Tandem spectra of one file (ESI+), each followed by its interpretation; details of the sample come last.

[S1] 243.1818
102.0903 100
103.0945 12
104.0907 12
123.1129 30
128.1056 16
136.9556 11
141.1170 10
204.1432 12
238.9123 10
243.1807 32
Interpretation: No annotation. Retention time: 151 s.

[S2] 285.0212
92.0492 8 C6H6N+
100.1151 2
108.0438 16 C6H6NO+
132.0179 2
156.0114 100 C6H6NO2S+
157.0142 8
158.0102 8
175.1291 3
219.0151 2
285.0210 71 C10H10ClN4O2S+ precursor
Interpretation: Likely Sulfachloropyridazine, Nc1ccc(S(=O)(=O)Nc2ccc(Cl)nn2)cc1 (C10H9ClN4O2S, [M+H]+). Class: Benzene and substituted derivatives. This scan alone may not settle the call. Estimated probability 0.77. Retention time: 152 s.
Structure candidates for C10H9ClN4O2S [M+H]+, most likely first: 0.77 Sulfachloropyridazine, Nc1ccc(S(=O)(=O)Nc2ccc(Cl)nn2)cc1 | 0.10 Sulfaclozine, Nc1ccc(S(=O)(=O)Nc2cncc(Cl)n2)cc1 | 0.13 other

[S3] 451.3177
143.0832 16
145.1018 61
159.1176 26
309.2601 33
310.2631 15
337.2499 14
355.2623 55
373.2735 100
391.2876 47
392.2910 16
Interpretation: By mass alone: 159.1176 C12H15+, 145.1018 C11H13+. Retention time: 233 s.

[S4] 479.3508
145.0976 8
149.1303 6
173.0932 14 C10H14NaO+
201.0879 100 C11H14NaO2+
202.0904 11
205.0998 6
217.1191 6 C12H18NaO2+
237.1028 7
355.2282 7
479.3444 8 C30H48NaO3+ precursor
Interpretation: Best ion formula, uncertain: C30H48NaO3+. Estimated probability 0.57. Retention time: 297 s.

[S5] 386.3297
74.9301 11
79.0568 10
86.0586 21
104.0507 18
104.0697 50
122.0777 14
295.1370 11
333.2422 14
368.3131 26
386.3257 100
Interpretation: The ion is C22H44NO4+. This scan alone may not settle the call. Retention time: 298 s.

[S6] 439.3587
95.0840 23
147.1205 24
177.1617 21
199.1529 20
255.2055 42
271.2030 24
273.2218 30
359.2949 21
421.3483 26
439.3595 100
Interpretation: Best ion formula, uncertain: C30H47O2+. Retention time: 309 s.

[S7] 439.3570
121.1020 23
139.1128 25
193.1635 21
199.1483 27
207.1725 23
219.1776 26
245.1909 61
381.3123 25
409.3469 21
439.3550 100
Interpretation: The ion is C30H47O2+. Retention time: 346 s.

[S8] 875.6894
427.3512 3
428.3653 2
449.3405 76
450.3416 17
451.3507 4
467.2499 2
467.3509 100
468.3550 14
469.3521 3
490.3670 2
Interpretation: Best ion formula, uncertain: C58H92NaO4+. Another ion of the same compound would help confirm this. Estimated probability 0.59. Retention time: 398 s.

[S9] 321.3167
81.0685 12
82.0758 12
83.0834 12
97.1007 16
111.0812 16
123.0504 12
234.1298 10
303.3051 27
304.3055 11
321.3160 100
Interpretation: The ion is C22H41O+. This scan alone may not settle the call. Retention time: 411 s.

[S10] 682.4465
109.1001 76 C8H13+
120.0442 58 C7H6NO+
123.1143 42
138.0531 73
147.1160 41 C11H15+
187.1502 52
189.1628 49 C14H21+
405.3526 91 C30H45+
423.3629 49 C30H47O+
527.3927 100 C33H53NO4+•
Interpretation: [M+H]+ of C44H59NO5; a weak lead is 7-Epizucchini factor A, CC1(COC(=O)c2ccccc2)CCC2(C)CCC3(C)C4=C(CCC3(C)C2C1)C1(C)CCC(OC(=O)c2ccc(N)cc2)C(C)(C)C1CC4O or something close to it. Estimated probability 0.51. Retention time: 452 s.
Structure candidates for C44H59NO5 [M+H]+, most likely first: 0.42 7-Epizucchini factor A, CC1(COC(=O)c2ccccc2)CCC2(C)CCC3(C)C4=C(CCC3(C)C2C1)C1(C)CCC(OC(=O)c2ccc(N)cc2)C(C)(C)C1CC4O | 0.58 other

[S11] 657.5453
97.0671 5
123.1148 4
145.1101 4
147.1171 7 C11H15+
157.1225 4 C9H17O2+
243.2094 4 C18H27+
283.2645 21 C18H35O2+
284.2683 4
357.2802 100 C24H37O2+
358.2824 14
Interpretation: Best ion formula, uncertain: C42H73O5+. This spectrum alone may not be enough to confirm it. Estimated probability 0.63. Retention time: 496 s.

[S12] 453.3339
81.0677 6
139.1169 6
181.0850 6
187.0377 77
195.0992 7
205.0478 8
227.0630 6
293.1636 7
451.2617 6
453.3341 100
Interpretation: Best ion formula, uncertain: C28H46NaO3+. Another ion of the same compound would help confirm this. Retention time: 530 s.

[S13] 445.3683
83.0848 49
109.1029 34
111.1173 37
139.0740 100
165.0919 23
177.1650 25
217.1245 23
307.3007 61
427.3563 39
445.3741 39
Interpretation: Best ion formula, uncertain: C29H49O3+. Retention time: 531 s.

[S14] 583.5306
97.1001 9 C7H13+
125.0984 10
227.2026 10
247.2466 22
265.2534 100 C18H33O+
266.2570 20
283.2643 78 C18H35O2+
284.2686 19
299.2597 10 C18H35O3+
547.5134 9
Interpretation: Best ion formula, uncertain: C36H71O5+. Another ion of the same compound would help confirm this. Estimated probability 0.81. Retention time: 551 s.

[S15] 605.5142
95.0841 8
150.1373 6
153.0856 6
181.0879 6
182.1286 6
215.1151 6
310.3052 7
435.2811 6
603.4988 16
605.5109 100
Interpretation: The ion is C36H70NaO5+. Another ion of the same compound would help confirm this. Retention time: 551 s.

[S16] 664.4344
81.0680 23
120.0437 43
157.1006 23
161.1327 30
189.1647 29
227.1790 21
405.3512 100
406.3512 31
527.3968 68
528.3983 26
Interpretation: Best ion formula, uncertain: C44H58NO4+. Retention time: 557 s.

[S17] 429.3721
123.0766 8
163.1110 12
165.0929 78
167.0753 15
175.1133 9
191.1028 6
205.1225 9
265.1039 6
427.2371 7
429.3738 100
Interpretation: The ion is C29H49O2+. Retention time: 561 s.
